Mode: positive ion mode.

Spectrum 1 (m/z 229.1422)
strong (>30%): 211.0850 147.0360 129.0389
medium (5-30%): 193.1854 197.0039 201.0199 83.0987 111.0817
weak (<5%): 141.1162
Best ion formula, uncertain: C12H21O4+. A better scan would help confirm this. Some main peaks are unassigned, so the spectrum may be mixed. Retention 643 s.

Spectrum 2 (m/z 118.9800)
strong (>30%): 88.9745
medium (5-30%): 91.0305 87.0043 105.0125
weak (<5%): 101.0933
Likely inorganic or metal-containing ion. A better scan would help confirm this. Estimated probability 0.78. Retention 642 s.

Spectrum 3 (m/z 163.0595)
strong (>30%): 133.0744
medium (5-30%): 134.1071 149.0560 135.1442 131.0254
Best ion formula, uncertain: C6H11O5+. A better scan would help confirm this. Some main peaks are unassigned, so the spectrum may be mixed. Retention 642 s.

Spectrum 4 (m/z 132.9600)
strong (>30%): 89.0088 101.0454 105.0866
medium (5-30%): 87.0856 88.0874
Likely inorganic or metal-containing ion. A better scan would help confirm this. Estimated probability 0.78. Retention 643 s.

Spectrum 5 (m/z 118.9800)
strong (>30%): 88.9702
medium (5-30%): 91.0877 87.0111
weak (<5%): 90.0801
Likely inorganic or metal-containing ion. A better scan would help confirm this. Estimated probability 0.78. Retention 643 s.

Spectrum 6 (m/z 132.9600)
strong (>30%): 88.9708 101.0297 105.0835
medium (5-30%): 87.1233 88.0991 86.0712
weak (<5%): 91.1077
Likely inorganic or metal-containing ion. A better scan would help confirm this. Estimated probability 0.78. Retention 642 s.

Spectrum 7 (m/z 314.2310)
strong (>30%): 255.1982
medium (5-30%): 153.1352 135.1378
Best ion formula, uncertain: C17H32NO4+. A better scan would help confirm this. Some main peaks are unassigned, so the spectrum may be mixed. Retention 642 s.

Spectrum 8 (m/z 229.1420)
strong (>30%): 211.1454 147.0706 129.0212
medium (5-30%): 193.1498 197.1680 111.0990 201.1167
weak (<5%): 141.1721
Ion formula C12H21O4+; adduct and structure open. A better scan would help confirm this. Some main peaks are unassigned, so the spectrum may be mixed. Retention 644 s.

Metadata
Source: Homo sapiens
Instrument: LTQ Orbitrap Velos (Thermo Scientific)
Material: maternal plasma
Title: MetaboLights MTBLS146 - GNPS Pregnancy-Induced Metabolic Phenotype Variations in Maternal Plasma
